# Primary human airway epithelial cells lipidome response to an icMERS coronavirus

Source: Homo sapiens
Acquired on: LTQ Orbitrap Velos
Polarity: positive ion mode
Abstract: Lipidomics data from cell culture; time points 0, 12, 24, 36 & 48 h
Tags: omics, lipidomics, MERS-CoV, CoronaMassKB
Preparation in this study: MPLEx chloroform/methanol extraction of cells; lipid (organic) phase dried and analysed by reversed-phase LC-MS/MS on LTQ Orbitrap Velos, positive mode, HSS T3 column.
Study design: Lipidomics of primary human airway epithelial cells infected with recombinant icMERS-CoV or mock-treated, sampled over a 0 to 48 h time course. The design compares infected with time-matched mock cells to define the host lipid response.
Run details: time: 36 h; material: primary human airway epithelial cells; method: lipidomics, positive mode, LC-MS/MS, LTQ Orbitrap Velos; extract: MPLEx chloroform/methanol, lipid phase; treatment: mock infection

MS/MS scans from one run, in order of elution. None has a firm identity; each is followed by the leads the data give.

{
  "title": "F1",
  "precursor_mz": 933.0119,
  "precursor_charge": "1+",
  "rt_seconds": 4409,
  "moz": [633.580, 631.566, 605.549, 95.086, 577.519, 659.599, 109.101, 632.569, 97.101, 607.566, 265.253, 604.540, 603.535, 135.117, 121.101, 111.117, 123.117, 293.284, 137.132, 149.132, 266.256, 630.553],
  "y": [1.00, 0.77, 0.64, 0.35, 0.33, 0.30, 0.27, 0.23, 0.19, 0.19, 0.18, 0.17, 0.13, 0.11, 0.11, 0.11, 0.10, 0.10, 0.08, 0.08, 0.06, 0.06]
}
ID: Small ions: 137.132 C10H17+, 135.117 C10H15+, 123.117 C9H15+, 121.101 C9H13+, 111.117 C8H15+, 109.101 C8H13+, 97.101 C7H13+, 95.086 C7H11+. Formula: undetermined. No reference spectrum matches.

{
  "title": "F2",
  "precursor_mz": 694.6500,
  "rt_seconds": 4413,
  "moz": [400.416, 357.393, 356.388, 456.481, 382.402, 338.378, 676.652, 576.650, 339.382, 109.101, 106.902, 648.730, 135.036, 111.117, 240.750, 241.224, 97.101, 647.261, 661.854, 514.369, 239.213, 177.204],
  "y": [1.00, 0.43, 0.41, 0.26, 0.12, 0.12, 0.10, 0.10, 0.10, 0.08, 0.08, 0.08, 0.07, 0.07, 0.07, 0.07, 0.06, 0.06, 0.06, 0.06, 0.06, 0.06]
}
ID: Tentative composition C47H84NO2+.

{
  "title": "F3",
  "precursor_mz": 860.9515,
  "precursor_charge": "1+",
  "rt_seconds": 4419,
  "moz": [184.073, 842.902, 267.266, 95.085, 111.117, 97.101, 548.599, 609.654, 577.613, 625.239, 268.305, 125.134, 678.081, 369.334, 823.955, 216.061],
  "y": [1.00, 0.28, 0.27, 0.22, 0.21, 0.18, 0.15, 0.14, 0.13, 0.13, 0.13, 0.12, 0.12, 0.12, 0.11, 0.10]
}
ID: Small ions: 111.117 C8H15+, 97.101 C7H13+, 95.085 C7H11+. Formula: undetermined. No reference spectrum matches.

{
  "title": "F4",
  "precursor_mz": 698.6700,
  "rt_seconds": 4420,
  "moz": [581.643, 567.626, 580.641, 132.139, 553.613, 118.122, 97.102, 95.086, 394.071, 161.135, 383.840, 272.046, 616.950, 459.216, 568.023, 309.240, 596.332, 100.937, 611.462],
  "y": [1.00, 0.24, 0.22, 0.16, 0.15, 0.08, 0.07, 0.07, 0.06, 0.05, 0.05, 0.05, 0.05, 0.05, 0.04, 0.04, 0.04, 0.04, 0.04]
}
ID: Reads as inorganic or metal-containing ion.

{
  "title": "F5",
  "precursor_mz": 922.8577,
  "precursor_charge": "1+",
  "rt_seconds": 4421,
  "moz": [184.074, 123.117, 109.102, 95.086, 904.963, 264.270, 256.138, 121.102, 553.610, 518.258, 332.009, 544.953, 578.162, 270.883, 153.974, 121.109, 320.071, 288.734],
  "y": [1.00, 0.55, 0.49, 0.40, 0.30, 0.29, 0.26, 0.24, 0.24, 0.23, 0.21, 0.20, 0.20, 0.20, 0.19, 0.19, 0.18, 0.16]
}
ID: Small ions: 123.117 C9H15+, 109.102 C8H13+, 95.086 C7H11+. Formula: undetermined. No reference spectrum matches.

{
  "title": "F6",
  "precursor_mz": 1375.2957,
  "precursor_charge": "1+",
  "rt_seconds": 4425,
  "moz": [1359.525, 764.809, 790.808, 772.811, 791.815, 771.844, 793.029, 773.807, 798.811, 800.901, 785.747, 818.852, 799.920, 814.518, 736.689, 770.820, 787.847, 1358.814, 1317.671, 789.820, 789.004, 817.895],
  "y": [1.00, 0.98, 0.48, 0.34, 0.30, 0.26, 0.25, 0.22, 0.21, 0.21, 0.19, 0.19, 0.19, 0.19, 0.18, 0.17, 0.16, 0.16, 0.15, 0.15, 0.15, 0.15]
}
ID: Tentative composition C94H168NO4+. Another ion of the same compound would help confirm this. Much of the strong signal is not assigned to this ion.

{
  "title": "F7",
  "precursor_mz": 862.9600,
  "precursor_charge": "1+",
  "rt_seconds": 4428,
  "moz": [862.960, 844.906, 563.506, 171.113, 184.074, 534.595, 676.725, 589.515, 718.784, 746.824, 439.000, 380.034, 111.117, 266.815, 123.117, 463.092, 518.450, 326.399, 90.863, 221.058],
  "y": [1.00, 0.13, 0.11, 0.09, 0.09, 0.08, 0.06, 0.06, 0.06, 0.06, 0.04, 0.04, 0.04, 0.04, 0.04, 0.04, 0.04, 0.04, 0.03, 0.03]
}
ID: Small ions: 171.113 C8H15N2O2+, 123.117 C9H15+, 111.117 C8H15+. Formula: undetermined. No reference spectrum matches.

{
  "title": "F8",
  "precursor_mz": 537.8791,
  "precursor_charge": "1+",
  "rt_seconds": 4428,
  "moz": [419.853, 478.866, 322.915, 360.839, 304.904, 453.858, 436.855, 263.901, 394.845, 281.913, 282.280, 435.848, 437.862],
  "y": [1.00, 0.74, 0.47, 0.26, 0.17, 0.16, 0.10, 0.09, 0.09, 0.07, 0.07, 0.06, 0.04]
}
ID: Reads as inorganic or metal-containing ion.
